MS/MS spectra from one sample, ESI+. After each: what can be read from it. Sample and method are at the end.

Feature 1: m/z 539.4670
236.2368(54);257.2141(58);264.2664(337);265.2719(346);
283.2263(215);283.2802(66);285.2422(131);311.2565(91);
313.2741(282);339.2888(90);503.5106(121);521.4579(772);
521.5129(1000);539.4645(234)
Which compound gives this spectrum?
Precursor loses H2O to 521.4579. Tentative composition C33H63O5+. RT 404 s.

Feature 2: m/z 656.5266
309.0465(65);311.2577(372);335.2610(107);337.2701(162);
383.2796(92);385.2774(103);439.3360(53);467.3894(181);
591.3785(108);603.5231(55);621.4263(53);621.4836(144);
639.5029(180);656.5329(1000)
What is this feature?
Precursor loses NH3 to 639.5029. Tentative composition C41H70NO5+. Likely class: Glycerolipids. RT 405 s.

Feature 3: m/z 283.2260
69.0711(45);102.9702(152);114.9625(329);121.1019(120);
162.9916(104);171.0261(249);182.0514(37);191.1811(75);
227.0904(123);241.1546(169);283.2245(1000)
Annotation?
Fragments with one fitting formula: 121.1019 C9H13+, 69.0711 C5H9+. RT 406 s.

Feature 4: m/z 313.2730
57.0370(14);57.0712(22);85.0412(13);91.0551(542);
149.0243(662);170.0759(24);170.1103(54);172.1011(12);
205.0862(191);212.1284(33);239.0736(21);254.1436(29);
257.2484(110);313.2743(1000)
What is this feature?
Tentative composition C19H37O3+. A better scan would help confirm this. RT 406 s.

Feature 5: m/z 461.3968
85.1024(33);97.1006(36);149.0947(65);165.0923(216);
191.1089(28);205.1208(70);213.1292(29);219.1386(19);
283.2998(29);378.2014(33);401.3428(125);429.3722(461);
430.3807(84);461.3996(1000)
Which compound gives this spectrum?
Precursor loses CH4O to 429.3722. Ion C30H53O3+, likely [M+H]+ of C30H52O3; structure open. Likely class: Prenol lipids. A better scan would help confirm this. RT 407 s.
Candidates for C30H52O3 [M+H]+, with the chance of each: COC1Cc2c(C)c(O)c(C)c(C)c2OC1(C)CCCC(C)CCCC(C)CCCC(C)C (0.21); COCc1c(C)c(C)c(O)c2c1OC(C)(CCCC(C)CCCC(C)CCCC(C)C)CC2 (0.08); COC12OC(C)(CCCC(C)CCCC(C)CCCC(C)C)CCC1=C(C)C(=O)C(C)=C2C (0.05); not listed (0.66)

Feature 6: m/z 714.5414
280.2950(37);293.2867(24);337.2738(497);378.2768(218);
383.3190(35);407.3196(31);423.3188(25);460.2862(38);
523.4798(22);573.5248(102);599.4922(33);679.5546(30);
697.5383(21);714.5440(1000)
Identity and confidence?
Precursor loses C2H8NO4P to 573.5248. Tentative composition C40H77NO7P+. RT 407 s.

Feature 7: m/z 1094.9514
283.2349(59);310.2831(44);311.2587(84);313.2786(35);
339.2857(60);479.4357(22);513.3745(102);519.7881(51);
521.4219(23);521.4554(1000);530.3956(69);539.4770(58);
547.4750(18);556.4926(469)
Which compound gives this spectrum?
The ion is C66H128NO10+. Another ion of the same compound would help confirm this. Some main peaks are unassigned, so the spectrum may be mixed. RT 408 s.

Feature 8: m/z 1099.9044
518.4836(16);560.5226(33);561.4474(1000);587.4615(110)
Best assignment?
Tentative composition C66H124NaO10+. Another ion of the same compound would help confirm this. Some main peaks are unassigned, so the spectrum may be mixed. RT 408 s.

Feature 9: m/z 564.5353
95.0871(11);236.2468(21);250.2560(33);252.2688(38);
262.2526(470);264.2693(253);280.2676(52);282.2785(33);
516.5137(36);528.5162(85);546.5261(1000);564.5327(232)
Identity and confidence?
Precursor loses H2O to 546.5261. Tentatively the lipid Cer 36:2;O2 (C36H69NO3, [M+H]+). RT 412 s.

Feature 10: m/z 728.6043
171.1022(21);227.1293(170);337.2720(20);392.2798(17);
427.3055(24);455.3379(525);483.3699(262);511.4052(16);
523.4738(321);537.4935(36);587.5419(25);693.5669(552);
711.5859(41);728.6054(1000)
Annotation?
Precursor loses H2O + NH3 to 693.5669. Tentative composition C42H82NO8+. RT 413 s.

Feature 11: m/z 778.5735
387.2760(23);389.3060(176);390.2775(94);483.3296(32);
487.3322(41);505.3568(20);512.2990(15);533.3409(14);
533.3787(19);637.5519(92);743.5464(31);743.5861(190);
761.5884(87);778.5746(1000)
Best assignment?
Precursor loses C2H8NO4P to 637.5519. Tentative composition C45H81NO7P+. RT 420 s.

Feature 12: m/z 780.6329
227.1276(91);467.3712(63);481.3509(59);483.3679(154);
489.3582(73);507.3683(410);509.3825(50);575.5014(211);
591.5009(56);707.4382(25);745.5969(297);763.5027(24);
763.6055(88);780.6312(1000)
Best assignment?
Precursor loses NH3 to 763.6055, H2O + NH3 to 745.5969. Tentative composition C46H86NO8+. RT 425 s.

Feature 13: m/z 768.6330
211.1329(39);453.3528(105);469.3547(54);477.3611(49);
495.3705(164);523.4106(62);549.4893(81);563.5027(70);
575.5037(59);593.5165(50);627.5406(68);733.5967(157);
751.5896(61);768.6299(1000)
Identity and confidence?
Precursor loses H2O + NH3 to 733.5967. RT 427 s.

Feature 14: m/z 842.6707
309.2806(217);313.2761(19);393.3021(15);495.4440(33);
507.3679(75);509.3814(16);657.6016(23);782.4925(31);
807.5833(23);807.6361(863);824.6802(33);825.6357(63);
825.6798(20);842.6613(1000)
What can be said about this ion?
Precursor loses H2O + NH3 to 807.6361. Tentative composition C48H93NO8P+. A better scan would help confirm this. RT 427 s.

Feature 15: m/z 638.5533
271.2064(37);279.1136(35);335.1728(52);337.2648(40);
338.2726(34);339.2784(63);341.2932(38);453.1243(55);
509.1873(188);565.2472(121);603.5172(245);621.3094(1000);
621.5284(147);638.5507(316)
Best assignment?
Precursor loses NH3 to 621.5284, H2O + NH3 to 603.5172. RT 430 s.

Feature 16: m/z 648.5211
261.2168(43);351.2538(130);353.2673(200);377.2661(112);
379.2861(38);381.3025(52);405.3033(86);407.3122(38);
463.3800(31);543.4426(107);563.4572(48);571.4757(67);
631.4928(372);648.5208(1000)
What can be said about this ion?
Precursor loses NH3 to 631.4928. Tentative composition C39H70NO6+. RT 430 s.

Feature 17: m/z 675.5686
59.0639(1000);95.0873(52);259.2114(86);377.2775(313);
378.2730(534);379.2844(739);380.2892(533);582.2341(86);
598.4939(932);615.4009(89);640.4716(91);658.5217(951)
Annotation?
Tentative composition C41H75N2O5+. Another ion of the same compound would help confirm this. RT 431 s.

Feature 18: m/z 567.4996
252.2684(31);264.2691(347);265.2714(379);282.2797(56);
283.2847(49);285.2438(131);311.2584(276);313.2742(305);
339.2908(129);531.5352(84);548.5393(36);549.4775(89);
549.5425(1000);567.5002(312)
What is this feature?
The ion is C35H67O5+. Some main peaks are unassigned, so the spectrum may be mixed. RT 434 s.

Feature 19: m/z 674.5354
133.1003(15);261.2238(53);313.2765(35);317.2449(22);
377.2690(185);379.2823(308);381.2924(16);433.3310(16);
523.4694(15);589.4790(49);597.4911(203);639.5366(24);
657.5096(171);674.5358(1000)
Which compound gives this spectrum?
Precursor loses NH3 to 657.5096. Tentative composition C41H72NO6+. RT 435 s.

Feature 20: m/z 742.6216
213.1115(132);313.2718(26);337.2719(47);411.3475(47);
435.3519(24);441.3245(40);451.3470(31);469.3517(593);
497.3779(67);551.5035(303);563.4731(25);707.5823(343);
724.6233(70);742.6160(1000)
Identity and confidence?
Precursor loses H2O + NH3 to 707.5823. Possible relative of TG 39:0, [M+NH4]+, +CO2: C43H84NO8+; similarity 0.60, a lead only. RT 435 s.

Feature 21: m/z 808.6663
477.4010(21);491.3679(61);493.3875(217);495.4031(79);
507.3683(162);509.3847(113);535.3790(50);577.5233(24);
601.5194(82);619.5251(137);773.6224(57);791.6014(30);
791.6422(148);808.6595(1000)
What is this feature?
Precursor loses NH3 to 791.6422. Tentative composition C48H90NO8+. A better scan would help confirm this. RT 436 s.

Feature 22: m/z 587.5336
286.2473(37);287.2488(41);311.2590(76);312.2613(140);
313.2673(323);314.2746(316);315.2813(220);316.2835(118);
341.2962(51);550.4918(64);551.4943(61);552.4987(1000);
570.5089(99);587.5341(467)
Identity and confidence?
Precursor loses H2O + NH3 to 552.4987. Ranked ion formulas (unconfirmed): C34H71N2O5+ 0.73. The first would be C34H67NO5 as [M+NH4]+. RT 437 s.

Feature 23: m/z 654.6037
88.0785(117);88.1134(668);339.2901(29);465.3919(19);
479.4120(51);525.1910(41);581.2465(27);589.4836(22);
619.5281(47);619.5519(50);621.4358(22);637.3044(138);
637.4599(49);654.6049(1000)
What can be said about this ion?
Tentative composition C40H80NO5+. RT 437 s.

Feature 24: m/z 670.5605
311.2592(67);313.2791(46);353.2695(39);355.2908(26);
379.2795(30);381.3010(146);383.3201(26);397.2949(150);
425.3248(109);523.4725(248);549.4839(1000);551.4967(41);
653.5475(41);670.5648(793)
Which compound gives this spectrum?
Tentative composition C39H76NO7+. RT 438 s.

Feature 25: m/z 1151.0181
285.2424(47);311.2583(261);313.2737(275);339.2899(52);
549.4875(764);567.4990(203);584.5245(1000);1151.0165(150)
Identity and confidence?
The ion is C70H136NO10+. Another ion of the same compound would help confirm this. Some main peaks are unassigned, so the spectrum may be mixed. RT 439 s.

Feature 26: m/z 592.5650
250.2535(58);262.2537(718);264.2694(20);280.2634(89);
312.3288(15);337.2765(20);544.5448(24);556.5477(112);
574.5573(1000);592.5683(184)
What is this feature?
Precursor loses H2O to 574.5573, 2 H2O to 556.5477. Tentatively the lipid Cer 38:2;O2 (C38H73NO3, [M+H]+). RT 442 s.

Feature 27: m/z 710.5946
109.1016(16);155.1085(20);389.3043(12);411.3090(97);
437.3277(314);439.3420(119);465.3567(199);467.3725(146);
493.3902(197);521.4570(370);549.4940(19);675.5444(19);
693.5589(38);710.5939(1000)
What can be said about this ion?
Tentative composition C42H80NO7+. RT 442 s.

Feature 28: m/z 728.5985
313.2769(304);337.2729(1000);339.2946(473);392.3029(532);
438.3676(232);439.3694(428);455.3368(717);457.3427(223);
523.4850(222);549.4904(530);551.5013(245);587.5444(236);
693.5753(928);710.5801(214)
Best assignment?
Tentative composition C42H82NO8+. Another ion of the same compound would help confirm this. RT 443 s.

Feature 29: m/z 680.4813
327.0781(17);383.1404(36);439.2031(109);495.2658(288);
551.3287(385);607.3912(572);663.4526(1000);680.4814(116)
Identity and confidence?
Precursor loses NH3 to 663.4526. [M+NH4]+ of C42H63O4P, probably Tris(2,4-di-tert-butylphenyl)phosphate, CC(C)(C)c1ccc(OP(=O)(Oc2ccc(C(C)(C)C)cc2C(C)(C)C)Oc2ccc(C(C)(C)C)cc2C(C)(C)C)c(C(C)(C)C)c1. Likely class: Organic phosphoric acids and derivatives. RT 446 s.
Candidates for C42H63O4P [M+NH4]+, with the chance of each: Tris(2,4-di-tert-butylphenyl)phosphate, CC(C)(C)c1ccc(OP(=O)(Oc2ccc(C(C)(C)C)cc2C(C)(C)C)Oc2ccc(C(C)(C)C)cc2C(C)(C)C)c(C(C)(C)C)c1 (0.73); not listed (0.27)

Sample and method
Organism or sample type: Homo sapiens
Treatment: vehicle control (untreated)
Method: positive ion mode
Material: white adipose tissue
Data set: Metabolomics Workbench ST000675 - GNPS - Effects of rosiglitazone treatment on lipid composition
